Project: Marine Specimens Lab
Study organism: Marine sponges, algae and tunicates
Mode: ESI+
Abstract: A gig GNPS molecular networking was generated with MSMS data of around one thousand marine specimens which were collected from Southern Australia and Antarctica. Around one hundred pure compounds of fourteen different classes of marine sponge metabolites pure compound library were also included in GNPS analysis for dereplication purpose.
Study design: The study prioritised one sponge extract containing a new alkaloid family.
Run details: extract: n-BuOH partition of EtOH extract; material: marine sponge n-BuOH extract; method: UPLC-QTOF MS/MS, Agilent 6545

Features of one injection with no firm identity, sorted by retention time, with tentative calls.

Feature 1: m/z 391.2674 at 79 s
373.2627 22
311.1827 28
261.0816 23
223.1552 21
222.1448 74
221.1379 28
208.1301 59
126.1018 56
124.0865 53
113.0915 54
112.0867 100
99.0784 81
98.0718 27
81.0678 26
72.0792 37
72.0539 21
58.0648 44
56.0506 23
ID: By mass alone: 72.0792 C4H10N+, 58.0648 C3H8N+, 56.0506 C3H6N+. No confident formula. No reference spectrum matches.

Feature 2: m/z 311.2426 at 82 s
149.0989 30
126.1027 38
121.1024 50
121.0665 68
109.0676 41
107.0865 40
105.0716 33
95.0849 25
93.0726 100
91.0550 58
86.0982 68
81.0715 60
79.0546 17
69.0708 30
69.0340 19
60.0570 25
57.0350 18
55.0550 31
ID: By mass alone: 121.1024 C9H13+, 107.0865 C8H11+, 91.0550 C7H7+, 79.0546 C6H7+, 69.0708 C5H9+, 55.0550 C4H7+. Commonly read as 91.0550 (benzyl or tropylium), though other structures fit. No confident formula. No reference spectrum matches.

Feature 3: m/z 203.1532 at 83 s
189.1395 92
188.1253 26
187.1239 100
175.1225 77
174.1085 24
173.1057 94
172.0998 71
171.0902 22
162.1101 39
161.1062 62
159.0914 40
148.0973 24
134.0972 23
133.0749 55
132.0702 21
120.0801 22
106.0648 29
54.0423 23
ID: Ion C13H19N2+, likely [M+H]+ of C13H18N2; structure open. (p = 0.85).
Assigned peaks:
- 106.0648 = C7H8N+ (loss of C6H11N)
- 120.0801 = C8H10N+ (loss of C5H9N)
- 133.0749 = C8H9N2+ (loss of C5H10)
- 134.0972 = C9H12N+ (loss of C4H7N)
- 159.0914 = C10H11N2+ (loss of C3H8)
- 161.1062 = C10H13N2+ (loss of C3H6)
- 173.1057 = C11H13N2+ (loss of C2H6)
- 175.1225 = C11H15N2+ (loss of C2H4)
- 187.1239 = C12H15N2+ (loss of CH4)
- 189.1395 = C12H17N2+ (loss of CH2)
Structure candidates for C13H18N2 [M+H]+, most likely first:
- octaaminoacridine, Nc1c2c(nc3c1CCCC3)CCCC2 0.20
- CNc1c2c(nc3c1CCC3)CCCC2 0.04
- not listed 0.76

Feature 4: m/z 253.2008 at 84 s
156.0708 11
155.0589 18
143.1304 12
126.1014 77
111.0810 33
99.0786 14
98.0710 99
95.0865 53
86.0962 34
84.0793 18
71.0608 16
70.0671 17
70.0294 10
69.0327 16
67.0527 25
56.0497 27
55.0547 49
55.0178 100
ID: By mass alone: 95.0865 C7H11+, 86.0962 C5H12N+, 84.0793 C5H10N+, 71.0608 C3H7N2+, 70.0294 C3H4NO+, 56.0497 C3H6N+, 55.0547 C4H7+. Commonly read as 86.0962 (leucine or isoleucine immonium), 84.0793 (lysine or pipecolate immonium), though other structures fit. Formula candidates: C13H25N4O+ (89% of fragment height). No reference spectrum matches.

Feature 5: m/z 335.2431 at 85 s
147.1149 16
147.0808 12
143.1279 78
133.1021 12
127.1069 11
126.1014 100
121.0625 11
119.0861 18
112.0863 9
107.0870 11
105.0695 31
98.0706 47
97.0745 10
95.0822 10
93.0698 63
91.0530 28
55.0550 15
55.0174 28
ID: By mass alone: 143.1279 C6H15N4+, 119.0861 C9H11+, 93.0698 C7H9+, 55.0550 C4H7+, 55.0174 C3H3O+. No confident formula. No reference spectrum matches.

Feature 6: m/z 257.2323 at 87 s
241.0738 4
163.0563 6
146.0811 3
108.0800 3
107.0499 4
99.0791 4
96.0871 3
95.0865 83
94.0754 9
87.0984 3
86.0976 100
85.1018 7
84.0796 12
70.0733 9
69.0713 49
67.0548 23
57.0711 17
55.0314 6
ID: By mass alone: 85.1018 C6H13+, 84.0796 C5H10N+, 57.0711 C4H9+. No confident formula. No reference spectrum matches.

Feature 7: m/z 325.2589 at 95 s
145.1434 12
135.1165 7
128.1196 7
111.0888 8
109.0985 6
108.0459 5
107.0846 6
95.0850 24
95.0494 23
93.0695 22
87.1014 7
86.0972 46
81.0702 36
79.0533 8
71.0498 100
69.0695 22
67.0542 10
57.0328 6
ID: By mass alone: 145.1434 C6H17N4+, 86.0972 C5H12N+, 81.0702 C6H9+, 69.0695 C5H9+, 67.0542 C5H7+, 57.0328 C3H5O+. Commonly read as 86.0972 (leucine or isoleucine immonium), though other structures fit. Formula candidates: C17H33N4O2+ (84% of fragment height). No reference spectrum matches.

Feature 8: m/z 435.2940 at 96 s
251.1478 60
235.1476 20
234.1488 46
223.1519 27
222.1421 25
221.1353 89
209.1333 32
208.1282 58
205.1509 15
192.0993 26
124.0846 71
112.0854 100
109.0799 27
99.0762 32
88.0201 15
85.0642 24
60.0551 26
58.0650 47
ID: By mass alone: 58.0650 C3H8N+. No confident formula. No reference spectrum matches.

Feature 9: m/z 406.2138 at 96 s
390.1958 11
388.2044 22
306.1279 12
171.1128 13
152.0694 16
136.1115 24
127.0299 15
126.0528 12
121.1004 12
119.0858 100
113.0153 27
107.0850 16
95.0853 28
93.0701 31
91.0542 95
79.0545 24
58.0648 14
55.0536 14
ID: Mass differences fit H2O to 388.2044. By mass alone: 119.0858 C9H11+, 95.0853 C7H11+, 93.0701 C7H9+, 91.0542 C7H7+, 79.0545 C6H7+, 58.0648 C3H8N+, 55.0536 C4H7+. Commonly read as 91.0542 (benzyl or tropylium), though other structures fit. Formula candidates: C21H32N3O3S+ (93% of fragment height). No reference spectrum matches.

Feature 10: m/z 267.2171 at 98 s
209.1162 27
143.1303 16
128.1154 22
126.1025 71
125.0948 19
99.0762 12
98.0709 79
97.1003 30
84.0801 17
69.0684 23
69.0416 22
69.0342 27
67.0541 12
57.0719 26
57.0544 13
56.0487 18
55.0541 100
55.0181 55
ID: By mass alone: 84.0801 C5H10N+, 67.0541 C5H7+, 56.0487 C3H6N+, 55.0541 C4H7+, 55.0181 C3H3O+. Commonly read as 84.0801 (lysine or pipecolate immonium), though other structures fit. Formula candidates: C14H27N4O+ (71% of fragment height). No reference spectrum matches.

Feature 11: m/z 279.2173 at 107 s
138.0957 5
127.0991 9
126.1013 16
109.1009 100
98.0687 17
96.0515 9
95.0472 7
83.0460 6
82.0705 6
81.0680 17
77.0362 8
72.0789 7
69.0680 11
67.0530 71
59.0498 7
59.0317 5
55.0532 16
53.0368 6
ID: By mass alone: 59.0498 C3H7O+, 55.0532 C4H7+. Formula candidates: C15H27N4O+ (49% of fragment height); C14H31O5+ (35% of fragment height). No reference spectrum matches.

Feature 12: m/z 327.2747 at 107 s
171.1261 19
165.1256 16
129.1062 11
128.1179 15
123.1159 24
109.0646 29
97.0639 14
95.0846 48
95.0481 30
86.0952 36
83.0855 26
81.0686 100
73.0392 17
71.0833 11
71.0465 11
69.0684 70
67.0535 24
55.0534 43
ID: By mass alone: 86.0952 C5H12N+, 83.0855 C6H11+, 73.0392 C2H5N2O+, 69.0684 C5H9+, 55.0534 C4H7+. Commonly read as 86.0952 (leucine or isoleucine immonium), though other structures fit. Formula candidates: C17H35N4O2+ (93% of fragment height). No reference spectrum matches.

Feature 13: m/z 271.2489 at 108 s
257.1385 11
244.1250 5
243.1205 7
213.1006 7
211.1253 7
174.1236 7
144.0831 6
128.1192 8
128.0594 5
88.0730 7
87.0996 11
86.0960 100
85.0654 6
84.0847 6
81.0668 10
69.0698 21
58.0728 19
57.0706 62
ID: By mass alone: 86.0960 C5H12N+, 69.0698 C5H9+, 57.0706 C4H9+. Commonly read as 86.0960 (leucine or isoleucine immonium), though other structures fit. No confident formula. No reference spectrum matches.

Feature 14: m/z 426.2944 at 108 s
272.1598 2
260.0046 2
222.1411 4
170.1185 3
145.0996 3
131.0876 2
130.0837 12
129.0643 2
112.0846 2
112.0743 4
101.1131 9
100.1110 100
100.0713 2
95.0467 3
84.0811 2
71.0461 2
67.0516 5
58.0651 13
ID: By mass alone: 100.1110 C6H14N+, 58.0651 C3H8N+. No confident formula. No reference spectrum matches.

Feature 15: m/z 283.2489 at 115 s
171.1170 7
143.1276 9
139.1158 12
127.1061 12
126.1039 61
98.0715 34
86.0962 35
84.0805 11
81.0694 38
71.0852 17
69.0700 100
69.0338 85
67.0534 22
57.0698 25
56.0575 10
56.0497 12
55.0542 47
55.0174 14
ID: By mass alone: 143.1276 C6H15N4+, 86.0962 C5H12N+, 84.0805 C5H10N+, 71.0852 C5H11+, 69.0700 C5H9+, 57.0698 C4H9+, 56.0497 C3H6N+, 55.0542 C4H7+, 55.0174 C3H3O+. Commonly read as 86.0962 (leucine or isoleucine immonium), though other structures fit. Formula candidates: C15H31N4O+ (84% of fragment height). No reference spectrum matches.

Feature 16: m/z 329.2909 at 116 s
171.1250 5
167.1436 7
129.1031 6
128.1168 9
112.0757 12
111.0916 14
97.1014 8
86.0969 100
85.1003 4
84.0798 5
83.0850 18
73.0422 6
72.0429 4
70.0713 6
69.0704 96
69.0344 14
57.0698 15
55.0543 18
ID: By mass alone: 129.1031 C6H13N2O+, 128.1168 C6H14N3+, 111.0916 C6H11N2+, 97.1014 C7H13+, 86.0969 C5H12N+, 84.0798 C5H10N+, 83.0850 C6H11+, 69.0704 C5H9+, 69.0344 C4H5O+, 57.0698 C4H9+, 55.0543 C4H7+. Commonly read as 86.0969 (leucine or isoleucine immonium), though other structures fit. No confident formula. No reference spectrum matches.

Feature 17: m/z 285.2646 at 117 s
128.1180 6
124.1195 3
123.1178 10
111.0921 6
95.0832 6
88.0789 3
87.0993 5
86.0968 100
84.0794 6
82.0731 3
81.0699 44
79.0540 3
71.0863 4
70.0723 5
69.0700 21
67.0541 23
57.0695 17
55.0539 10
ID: By mass alone: 111.0921 C6H11N2+, 86.0968 C5H12N+, 84.0794 C5H10N+, 81.0699 C6H9+, 69.0700 C5H9+, 67.0541 C5H7+, 57.0695 C4H9+, 55.0539 C4H7+. Commonly read as 86.0968 (leucine or isoleucine immonium), though other structures fit. Formula candidates: C15H33N4O+ (76% of fragment height). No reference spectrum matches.

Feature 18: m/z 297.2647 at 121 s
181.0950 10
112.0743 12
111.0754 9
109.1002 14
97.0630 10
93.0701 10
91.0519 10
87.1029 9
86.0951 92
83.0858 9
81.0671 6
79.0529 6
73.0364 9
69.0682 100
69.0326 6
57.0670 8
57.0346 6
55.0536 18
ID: By mass alone: 93.0701 C7H9+, 86.0951 C5H12N+, 83.0858 C6H11+, 57.0346 C3H5O+, 55.0536 C4H7+. Commonly read as 86.0951 (leucine or isoleucine immonium), though other structures fit. No confident formula. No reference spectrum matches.

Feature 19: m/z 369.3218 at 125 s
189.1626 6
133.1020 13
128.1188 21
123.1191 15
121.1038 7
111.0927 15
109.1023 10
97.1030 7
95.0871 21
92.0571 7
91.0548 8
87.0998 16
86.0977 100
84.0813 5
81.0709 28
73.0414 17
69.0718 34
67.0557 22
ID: By mass alone: 133.1020 C10H13+, 111.0927 C6H11N2+, 109.1023 C8H13+, 91.0548 C7H7+, 86.0977 C5H12N+, 84.0813 C5H10N+, 81.0709 C6H9+. Commonly read as 86.0977 (leucine or isoleucine immonium), though other structures fit. No confident formula. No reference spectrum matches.

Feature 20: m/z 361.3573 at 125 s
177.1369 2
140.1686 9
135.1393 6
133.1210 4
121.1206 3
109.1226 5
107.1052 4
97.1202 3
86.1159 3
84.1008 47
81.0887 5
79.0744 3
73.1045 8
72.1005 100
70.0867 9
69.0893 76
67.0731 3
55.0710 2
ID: Ion formula C24H45N2+; adduct and structure open. This scan alone may not settle the call. Some main peaks are unassigned, so the spectrum may be mixed.

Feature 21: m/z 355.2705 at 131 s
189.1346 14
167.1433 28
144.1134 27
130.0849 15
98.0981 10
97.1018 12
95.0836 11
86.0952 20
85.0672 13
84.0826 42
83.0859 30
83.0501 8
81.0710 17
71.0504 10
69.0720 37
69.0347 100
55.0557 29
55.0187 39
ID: Ion C18H35N4O3+, likely [M+H]+ of C18H34N4O3; structure open. (p = 0.84).
Assigned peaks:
- 55.0187 = C3H3O+
- 69.0347 = C4H5O+
- 71.0504 = C4H7O+
- 81.0710 = C6H9+
- 83.0501 = C5H7O+
- 83.0859 = C6H11+
- 86.0952 = C5H12N+
- 97.1018 = C7H13+
- 144.1134 = C6H14N3O+
- 167.1433 = C11H19O+ (loss of C7H16N4O2)
- 189.1346 = C7H17N4O2+ (loss of C11H18O)

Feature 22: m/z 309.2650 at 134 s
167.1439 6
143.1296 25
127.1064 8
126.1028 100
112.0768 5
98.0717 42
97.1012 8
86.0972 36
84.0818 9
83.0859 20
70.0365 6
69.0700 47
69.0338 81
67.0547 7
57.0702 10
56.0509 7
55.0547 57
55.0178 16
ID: By mass alone: 112.0768 C6H10NO+, 97.1012 C7H13+, 86.0972 C5H12N+, 84.0818 C5H10N+, 83.0859 C6H11+, 69.0700 C5H9+, 67.0547 C5H7+, 57.0702 C4H9+, 56.0509 C3H6N+, 55.0547 C4H7+, 55.0178 C3H3O+. Commonly read as 86.0972 (leucine or isoleucine immonium), though other structures fit. Formula candidates: C17H33N4O+ (92% of fragment height). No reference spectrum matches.

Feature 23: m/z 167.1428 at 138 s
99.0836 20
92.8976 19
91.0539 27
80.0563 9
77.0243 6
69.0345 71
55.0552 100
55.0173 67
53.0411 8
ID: Ion C11H19O+, likely [M+H]+ of C11H18O; structure open. (p = 0.78).
Assigned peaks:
- 55.0173 = C3H3O+ (loss of C8H16)
- 55.0552 = C4H7+ (loss of C7H12O)
- 69.0345 = C4H5O+ (loss of C7H14)
- 91.0539 = C7H7+ (loss of C4H12O)
Structure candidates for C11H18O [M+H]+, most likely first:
- undeca-1,3-dien-1-one, CCCCCCCC=CC=C=O 0.07
- undeca-2,5-dien-4-one, CC=CC(=O)C=CCCCCC 0.04
- not listed 0.89

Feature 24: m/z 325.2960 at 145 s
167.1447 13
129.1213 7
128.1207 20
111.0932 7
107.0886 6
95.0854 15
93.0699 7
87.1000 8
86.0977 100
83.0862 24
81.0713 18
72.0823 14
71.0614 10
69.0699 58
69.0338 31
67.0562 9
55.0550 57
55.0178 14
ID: By mass alone: 95.0854 C7H11+, 93.0699 C7H9+, 86.0977 C5H12N+, 83.0862 C6H11+, 81.0713 C6H9+, 71.0614 C3H7N2+, 69.0699 C5H9+, 55.0550 C4H7+, 55.0178 C3H3O+. Commonly read as 86.0977 (leucine or isoleucine immonium), though other structures fit. Formula candidates: C18H37N4O+ (72% of fragment height). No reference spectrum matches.

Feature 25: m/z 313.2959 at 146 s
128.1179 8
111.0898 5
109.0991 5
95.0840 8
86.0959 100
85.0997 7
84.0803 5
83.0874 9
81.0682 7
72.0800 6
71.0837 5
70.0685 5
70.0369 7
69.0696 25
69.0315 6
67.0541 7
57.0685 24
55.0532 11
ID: By mass alone: 86.0959 C5H12N+, 85.0997 C6H13+, 84.0803 C5H10N+, 72.0800 C4H10N+, 69.0696 C5H9+, 67.0541 C5H7+, 57.0685 C4H9+, 55.0532 C4H7+. Commonly read as 86.0959 (leucine or isoleucine immonium), though other structures fit. Formula candidates: C17H37N4O+ (66% of fragment height). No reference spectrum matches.
